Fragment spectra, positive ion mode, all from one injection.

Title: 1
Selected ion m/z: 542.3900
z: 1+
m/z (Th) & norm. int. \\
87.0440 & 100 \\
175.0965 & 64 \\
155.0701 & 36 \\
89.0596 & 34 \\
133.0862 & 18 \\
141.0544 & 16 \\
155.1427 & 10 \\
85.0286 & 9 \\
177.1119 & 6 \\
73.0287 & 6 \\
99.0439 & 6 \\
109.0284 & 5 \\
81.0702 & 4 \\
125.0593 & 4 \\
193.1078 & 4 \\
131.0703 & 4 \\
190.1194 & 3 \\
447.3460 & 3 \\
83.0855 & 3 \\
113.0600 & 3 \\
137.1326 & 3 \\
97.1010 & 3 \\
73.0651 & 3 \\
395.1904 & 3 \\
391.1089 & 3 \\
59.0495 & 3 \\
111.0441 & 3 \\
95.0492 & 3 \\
Best ion formula, uncertain: C26H56NO10+. Estimated probability 0.53. Elutes at 4.5 min.
Fragment ions: 73.0287 C3H5O2+; 81.0702 C6H9+; 85.0286 C4H5O2+; 87.0440 C4H7O2+; 89.0596 C4H9O2+; 99.0439 C5H7O2+; 109.0284 C6H5O2+; 125.0593 C7H9O2+; 133.0862 C6H13O3+; 141.0544 C7H9O3+; 155.0701 C8H11O3+; 155.1427 C10H19O+; 175.0965 C8H15O4+; 177.1119 C8H17O4+

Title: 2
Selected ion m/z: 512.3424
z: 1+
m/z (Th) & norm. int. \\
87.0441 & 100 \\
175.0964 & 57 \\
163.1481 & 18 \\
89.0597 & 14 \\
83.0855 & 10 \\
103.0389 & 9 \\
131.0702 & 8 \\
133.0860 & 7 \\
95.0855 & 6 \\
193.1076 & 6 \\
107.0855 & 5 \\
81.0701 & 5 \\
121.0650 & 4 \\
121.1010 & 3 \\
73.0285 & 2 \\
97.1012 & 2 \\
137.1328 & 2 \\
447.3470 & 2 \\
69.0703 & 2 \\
Best ion formula, uncertain: C24H50NO10+. Estimated probability 0.83. Elutes at 4.6 min.
Fragment ions: 81.0701 C6H9+; 83.0855 C6H11+; 87.0441 C4H7O2+; 89.0597 C4H9O2+; 95.0855 C7H11+; 103.0389 C4H7O3+; 107.0855 C8H11+; 121.0650 C8H9O+; 131.0702 C6H11O3+; 133.0860 C6H13O3+; 163.1481 C12H19+; 175.0964 C8H15O4+; 193.1076 C8H17O5+

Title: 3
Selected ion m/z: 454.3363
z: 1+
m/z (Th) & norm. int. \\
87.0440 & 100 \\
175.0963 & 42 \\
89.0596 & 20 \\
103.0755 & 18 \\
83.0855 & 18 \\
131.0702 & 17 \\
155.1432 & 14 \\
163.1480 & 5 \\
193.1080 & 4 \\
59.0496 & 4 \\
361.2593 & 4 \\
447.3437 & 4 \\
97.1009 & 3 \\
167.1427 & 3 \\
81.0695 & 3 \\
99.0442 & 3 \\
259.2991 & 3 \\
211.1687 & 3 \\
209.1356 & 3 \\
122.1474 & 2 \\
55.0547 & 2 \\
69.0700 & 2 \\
Tentative formulas, best first: C22H48NO8+ (85% of fragment height). Top candidate: [M+NH4]+ of C22H44O8. Under C22H48NO8+: assigned ions: 361.2593 C19H37O6+, 175.0963 C8H15O4+, 163.1480 C12H19+, 155.1432 C10H19O+, 131.0702 C6H11O3+, 103.0755 C5H11O2+, 89.0596 C4H9O2+, 87.0440 C4H7O2+, 83.0855 C6H11+, 59.0496 C3H7O+. Elutes at 4.6 min.

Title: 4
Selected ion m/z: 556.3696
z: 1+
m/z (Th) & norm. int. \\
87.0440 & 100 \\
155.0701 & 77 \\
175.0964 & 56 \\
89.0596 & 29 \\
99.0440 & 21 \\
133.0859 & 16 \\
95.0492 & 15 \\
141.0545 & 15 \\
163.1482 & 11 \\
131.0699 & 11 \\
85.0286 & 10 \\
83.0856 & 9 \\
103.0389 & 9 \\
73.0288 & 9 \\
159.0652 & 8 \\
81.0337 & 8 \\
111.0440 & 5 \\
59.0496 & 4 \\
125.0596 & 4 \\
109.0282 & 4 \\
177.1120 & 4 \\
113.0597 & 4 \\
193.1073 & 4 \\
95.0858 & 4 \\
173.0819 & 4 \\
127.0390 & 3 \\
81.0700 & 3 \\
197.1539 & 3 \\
Best ion formula, uncertain: C26H54NO11+. Estimated probability 0.58. Elutes at 4.6 min.
Structure candidates, most likely first: CCCCCCCCCCCCCCOC1OC(CO)C(OC2OC(CO)C(O)C(O)C2O)C(O)C1O as [M+NH4]+, p=0.21; CC(C)(C)OC(=O)CCCOCCOCCOCCOCCOCCOCCOCCOCCOCCN as [M+H]+, p=0.05; none of these, p=0.74
Fragment ions: 59.0496 C3H7O+; 73.0288 C3H5O2+; 81.0337 C5H5O+; 83.0856 C6H11+; 85.0286 C4H5O2+; 87.0440 C4H7O2+; 89.0596 C4H9O2+; 95.0492 C6H7O+; 99.0440 C5H7O2+; 103.0389 C4H7O3+; 109.0282 C6H5O2+; 111.0440 C6H7O2+; 113.0597 C6H9O2+; 125.0596 C7H9O2+; 131.0699 C6H11O3+; 133.0859 C6H13O3+; 141.0545 C7H9O3+; 155.0701 C8H11O3+; 159.0652 C7H11O4+; 163.1482 C12H19+; 175.0964 C8H15O4+; 177.1120 C8H17O4+

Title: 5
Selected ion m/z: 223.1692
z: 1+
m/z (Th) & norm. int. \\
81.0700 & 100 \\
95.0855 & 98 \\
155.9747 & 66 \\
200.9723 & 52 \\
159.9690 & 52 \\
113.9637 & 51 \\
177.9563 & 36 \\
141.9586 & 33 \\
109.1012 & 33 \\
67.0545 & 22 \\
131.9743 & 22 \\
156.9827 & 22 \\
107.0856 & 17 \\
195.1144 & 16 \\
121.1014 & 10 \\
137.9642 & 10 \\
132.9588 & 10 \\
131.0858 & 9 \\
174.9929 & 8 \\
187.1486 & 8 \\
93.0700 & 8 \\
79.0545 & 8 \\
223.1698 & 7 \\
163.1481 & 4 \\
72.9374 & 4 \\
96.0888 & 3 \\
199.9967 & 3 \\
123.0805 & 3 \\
Ion formula C14H23O2+; adduct and structure open. This scan alone may not settle the call. Some main peaks are unassigned, so the spectrum may be mixed. Elutes at 4.8 min.

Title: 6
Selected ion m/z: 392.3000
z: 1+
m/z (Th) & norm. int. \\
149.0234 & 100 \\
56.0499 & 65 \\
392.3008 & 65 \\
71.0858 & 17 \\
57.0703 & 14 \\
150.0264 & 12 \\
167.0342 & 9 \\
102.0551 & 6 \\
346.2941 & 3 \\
Best ion formula, uncertain: C20H42NO6+. Another ion of the same compound would help confirm this. Elutes at 5.0 min.

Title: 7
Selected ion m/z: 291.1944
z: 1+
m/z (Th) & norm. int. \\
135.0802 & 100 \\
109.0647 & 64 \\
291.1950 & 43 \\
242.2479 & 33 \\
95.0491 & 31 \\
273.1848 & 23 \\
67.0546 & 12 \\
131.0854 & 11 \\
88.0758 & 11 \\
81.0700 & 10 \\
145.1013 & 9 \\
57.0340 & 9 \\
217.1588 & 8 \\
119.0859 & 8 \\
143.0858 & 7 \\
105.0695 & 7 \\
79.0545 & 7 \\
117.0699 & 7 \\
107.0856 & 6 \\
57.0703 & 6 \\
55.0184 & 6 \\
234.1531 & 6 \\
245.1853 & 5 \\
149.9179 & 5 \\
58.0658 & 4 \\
C18H27O3+; most likely C18H26O3 as [M+H]+. No structure assigned. Estimated probability 0.81. Elutes at 5.0 min.
Structure candidates for C18H26O3 [M+H]+, most likely first: CCC(=O)OC1c2c(C)coc2CC2CCCC(C)C21C, p=0.07; CCC(=O)OC1CCC2Cc3occ(C)c3CC2(C)C1C (in silico), p=0.03; none of these, p=0.90
Fragment ions: 55.0184 C3H3O+; 57.0340 C3H5O+; 57.0703 C4H9+; 67.0546 C5H7+; 79.0545 C6H7+; 81.0700 C6H9+; 95.0491 C6H7O+ (loss of C12H20O2); 105.0695 C8H9+ (loss of C10H18O3); 107.0856 C8H11+ (loss of C10H16O3); 109.0647 C7H9O+ (loss of C11H18O2); 117.0699 C9H9+ (loss of C9H18O3); 119.0859 C9H11+ (loss of C9H16O3); 131.0854 C10H11+ (loss of C8H16O3); 135.0802 C9H11O+ (loss of C9H16O2); 143.0858 C11H11+ (loss of C7H16O3); 145.1013 C11H13+ (loss of C7H14O3); 217.1588 C15H21O+ (loss of C3H6O2); 273.1848 C18H25O2+ (loss of H2O); 291.1950 C18H27O3+ precursor

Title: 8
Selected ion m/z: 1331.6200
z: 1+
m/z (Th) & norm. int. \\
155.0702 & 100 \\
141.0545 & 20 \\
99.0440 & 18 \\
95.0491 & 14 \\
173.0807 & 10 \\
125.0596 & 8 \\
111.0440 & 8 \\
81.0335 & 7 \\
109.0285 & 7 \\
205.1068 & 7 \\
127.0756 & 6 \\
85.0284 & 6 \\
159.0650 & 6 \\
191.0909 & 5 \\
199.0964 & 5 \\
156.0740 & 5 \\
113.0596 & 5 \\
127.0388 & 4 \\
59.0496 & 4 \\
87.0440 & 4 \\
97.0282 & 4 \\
Fragments with one fitting formula: 155.0702 C8H11O3+, 141.0545 C7H9O3+, 127.0756 C7H11O2+, 125.0596 C7H9O2+, 111.0440 C6H7O2+, 109.0285 C6H5O2+, 99.0440 C5H7O2+, 95.0491 C6H7O+, 85.0284 C4H5O2+, 81.0335 C5H5O+. Elutes at 5.1 min.

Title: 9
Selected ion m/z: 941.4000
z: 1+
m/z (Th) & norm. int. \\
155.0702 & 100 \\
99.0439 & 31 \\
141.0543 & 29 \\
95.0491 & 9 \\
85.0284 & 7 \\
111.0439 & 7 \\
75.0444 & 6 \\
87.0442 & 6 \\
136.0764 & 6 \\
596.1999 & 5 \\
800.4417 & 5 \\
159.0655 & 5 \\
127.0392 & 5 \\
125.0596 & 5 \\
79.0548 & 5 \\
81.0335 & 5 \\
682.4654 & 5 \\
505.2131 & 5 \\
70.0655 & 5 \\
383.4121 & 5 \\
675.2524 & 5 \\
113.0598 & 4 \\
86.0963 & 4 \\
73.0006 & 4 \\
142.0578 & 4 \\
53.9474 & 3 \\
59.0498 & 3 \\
Fragments with one fitting formula: 155.0702 C8H11O3+, 136.0764 C8H10NO+, 127.0392 C6H7O3+, 95.0491 C6H7O+, 87.0442 C4H7O2+, 85.0284 C4H5O2+, 75.0444 C3H7O2+. Elutes at 5.1 min.

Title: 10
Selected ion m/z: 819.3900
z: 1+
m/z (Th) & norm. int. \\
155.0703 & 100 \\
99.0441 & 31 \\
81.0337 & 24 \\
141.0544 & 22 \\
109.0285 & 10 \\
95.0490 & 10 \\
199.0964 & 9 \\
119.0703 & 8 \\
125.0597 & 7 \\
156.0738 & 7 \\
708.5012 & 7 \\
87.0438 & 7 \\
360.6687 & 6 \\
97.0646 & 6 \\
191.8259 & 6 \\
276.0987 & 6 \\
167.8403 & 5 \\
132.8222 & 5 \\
Fragments with one fitting formula: 155.0703 C8H11O3+, 125.0597 C7H9O2+, 119.0703 C5H11O3+, 109.0285 C6H5O2+, 99.0441 C5H7O2+, 87.0438 C4H7O2+, 81.0337 C5H5O+. Elutes at 5.1 min.

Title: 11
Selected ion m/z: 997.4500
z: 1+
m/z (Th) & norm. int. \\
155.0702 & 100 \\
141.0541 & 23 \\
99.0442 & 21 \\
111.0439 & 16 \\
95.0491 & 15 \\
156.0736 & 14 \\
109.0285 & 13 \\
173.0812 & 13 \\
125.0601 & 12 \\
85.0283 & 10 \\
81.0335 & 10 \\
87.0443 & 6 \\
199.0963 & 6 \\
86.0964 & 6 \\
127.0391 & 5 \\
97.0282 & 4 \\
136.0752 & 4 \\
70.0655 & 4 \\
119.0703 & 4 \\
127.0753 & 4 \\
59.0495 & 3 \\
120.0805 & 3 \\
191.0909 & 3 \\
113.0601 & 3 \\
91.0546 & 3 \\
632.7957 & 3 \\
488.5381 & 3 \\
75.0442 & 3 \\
Fragments with one fitting formula: 155.0702 C8H11O3+, 127.0391 C6H7O3+, 125.0601 C7H9O2+, 111.0439 C6H7O2+, 109.0285 C6H5O2+, 99.0442 C5H7O2+, 95.0491 C6H7O+, 87.0443 C4H7O2+, 86.0964 C5H12N+, 85.0283 C4H5O2+, 81.0335 C5H5O+. Elutes at 5.1 min.

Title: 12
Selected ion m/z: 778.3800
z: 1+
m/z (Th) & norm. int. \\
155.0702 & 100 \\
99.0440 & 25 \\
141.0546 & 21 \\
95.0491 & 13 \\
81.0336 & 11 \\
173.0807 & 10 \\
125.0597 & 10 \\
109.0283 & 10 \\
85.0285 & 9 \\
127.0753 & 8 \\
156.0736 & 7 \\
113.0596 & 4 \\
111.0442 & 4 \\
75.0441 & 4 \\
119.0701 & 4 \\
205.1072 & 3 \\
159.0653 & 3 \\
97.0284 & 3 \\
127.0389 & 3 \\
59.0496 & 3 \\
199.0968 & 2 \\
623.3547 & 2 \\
Fragments with one fitting formula: 155.0702 C8H11O3+, 141.0546 C7H9O3+, 127.0753 C7H11O2+, 125.0597 C7H9O2+, 99.0440 C5H7O2+, 95.0491 C6H7O+, 85.0285 C4H5O2+, 81.0336 C5H5O+. Elutes at 5.2 min.

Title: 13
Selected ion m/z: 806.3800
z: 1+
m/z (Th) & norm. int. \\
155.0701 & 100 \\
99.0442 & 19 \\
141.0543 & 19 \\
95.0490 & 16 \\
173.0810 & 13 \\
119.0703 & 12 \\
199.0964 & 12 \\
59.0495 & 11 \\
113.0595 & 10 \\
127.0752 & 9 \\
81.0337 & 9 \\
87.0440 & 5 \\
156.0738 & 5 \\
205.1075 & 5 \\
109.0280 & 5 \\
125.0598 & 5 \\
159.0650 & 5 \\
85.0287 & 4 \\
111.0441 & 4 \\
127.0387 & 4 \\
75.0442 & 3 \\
Fragments with one fitting formula: 155.0701 C8H11O3+, 119.0703 C5H11O3+, 99.0442 C5H7O2+, 95.0490 C6H7O+, 87.0440 C4H7O2+, 81.0337 C5H5O+, 59.0495 C3H7O+. Elutes at 5.2 min.

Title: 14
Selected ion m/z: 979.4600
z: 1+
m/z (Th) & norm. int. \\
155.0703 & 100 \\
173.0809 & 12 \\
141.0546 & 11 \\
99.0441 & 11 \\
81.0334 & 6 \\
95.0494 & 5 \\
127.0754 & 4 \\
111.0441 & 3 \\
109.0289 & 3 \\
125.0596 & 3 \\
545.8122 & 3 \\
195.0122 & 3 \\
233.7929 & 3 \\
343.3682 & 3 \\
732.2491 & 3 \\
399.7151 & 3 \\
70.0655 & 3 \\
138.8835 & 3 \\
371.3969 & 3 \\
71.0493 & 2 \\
Fragments with one fitting formula: 155.0703 C8H11O3+, 141.0546 C7H9O3+, 99.0441 C5H7O2+, 81.0334 C5H5O+. Elutes at 5.3 min.

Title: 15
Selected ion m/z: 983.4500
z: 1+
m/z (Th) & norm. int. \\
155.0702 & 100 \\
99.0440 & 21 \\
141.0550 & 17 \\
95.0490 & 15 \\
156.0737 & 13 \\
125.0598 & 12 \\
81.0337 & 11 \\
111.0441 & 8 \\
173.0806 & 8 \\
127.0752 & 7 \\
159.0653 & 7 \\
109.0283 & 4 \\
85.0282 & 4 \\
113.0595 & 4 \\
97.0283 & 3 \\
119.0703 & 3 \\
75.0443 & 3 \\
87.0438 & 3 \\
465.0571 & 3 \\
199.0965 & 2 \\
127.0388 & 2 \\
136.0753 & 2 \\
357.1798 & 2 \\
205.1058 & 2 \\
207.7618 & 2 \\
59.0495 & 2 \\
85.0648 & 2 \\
Fragments with one fitting formula: 155.0702 C8H11O3+, 141.0550 C7H9O3+, 127.0752 C7H11O2+, 125.0598 C7H9O2+, 111.0441 C6H7O2+, 99.0440 C5H7O2+, 95.0490 C6H7O+, 81.0337 C5H5O+. Elutes at 5.4 min.

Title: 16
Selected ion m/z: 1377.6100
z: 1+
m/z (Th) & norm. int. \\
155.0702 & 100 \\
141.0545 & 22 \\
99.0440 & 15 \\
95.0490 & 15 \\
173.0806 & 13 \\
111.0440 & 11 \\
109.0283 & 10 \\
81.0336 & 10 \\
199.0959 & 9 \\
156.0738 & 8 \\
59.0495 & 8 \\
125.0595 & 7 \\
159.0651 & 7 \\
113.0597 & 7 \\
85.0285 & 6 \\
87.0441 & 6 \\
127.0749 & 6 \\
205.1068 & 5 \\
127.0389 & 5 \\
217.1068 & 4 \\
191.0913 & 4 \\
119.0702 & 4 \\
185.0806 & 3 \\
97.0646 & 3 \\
Fragments with one fitting formula: 155.0702 C8H11O3+, 113.0597 C6H9O2+, 111.0440 C6H7O2+, 109.0283 C6H5O2+, 99.0440 C5H7O2+, 87.0441 C4H7O2+, 85.0285 C4H5O2+, 81.0336 C5H5O+, 59.0495 C3H7O+. Elutes at 5.4 min.

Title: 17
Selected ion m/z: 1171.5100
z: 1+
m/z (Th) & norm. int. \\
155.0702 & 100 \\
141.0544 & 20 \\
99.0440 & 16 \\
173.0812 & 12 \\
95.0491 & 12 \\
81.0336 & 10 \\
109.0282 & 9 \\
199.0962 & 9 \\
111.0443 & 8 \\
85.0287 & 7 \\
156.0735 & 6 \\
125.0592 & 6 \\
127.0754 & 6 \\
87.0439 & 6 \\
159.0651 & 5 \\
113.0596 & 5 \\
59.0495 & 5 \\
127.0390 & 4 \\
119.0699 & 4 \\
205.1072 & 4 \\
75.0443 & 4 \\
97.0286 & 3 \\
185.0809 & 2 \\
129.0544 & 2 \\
Fragments with one fitting formula: 155.0702 C8H11O3+, 127.0754 C7H11O2+, 113.0596 C6H9O2+, 111.0443 C6H7O2+, 99.0440 C5H7O2+, 95.0491 C6H7O+, 87.0439 C4H7O2+, 85.0287 C4H5O2+, 81.0336 C5H5O+. Elutes at 5.4 min.

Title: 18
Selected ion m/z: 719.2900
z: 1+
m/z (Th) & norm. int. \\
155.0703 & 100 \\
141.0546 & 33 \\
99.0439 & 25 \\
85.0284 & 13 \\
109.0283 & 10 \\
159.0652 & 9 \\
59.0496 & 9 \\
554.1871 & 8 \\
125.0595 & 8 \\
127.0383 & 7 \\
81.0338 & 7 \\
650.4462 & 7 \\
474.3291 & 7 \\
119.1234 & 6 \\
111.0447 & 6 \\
Fragments with one fitting formula: 155.0703 C8H11O3+, 141.0546 C7H9O3+, 111.0447 C6H7O2+, 109.0283 C6H5O2+, 99.0439 C5H7O2+, 85.0284 C4H5O2+, 81.0338 C5H5O+, 59.0496 C3H7O+. Elutes at 5.4 min.

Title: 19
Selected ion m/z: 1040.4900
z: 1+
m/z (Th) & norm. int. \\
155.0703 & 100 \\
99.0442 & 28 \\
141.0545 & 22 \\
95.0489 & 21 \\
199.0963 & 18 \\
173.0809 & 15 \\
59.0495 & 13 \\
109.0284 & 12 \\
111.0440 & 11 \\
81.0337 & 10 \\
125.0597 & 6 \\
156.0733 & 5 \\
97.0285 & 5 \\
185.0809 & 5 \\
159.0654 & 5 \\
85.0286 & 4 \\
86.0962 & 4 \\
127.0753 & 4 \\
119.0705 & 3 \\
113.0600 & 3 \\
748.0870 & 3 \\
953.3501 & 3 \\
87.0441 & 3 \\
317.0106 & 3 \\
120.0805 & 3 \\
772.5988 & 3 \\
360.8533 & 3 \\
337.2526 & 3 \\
Fragments with one fitting formula: 155.0703 C8H11O3+, 141.0545 C7H9O3+, 125.0597 C7H9O2+, 111.0440 C6H7O2+, 109.0284 C6H5O2+, 99.0442 C5H7O2+, 81.0337 C5H5O+, 59.0495 C3H7O+. Elutes at 5.4 min.

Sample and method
Organism or sample type: Homo sapiens
Mass spectrometer: Q Exactive
Preparation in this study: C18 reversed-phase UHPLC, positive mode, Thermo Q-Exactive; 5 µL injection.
Sample metadata: time: 10:00; method: C18 reversed-phase, positive mode, Q Exactive
Title: SEED - - part 1 Jan 2018
Keywords: SEED, Human
Accession: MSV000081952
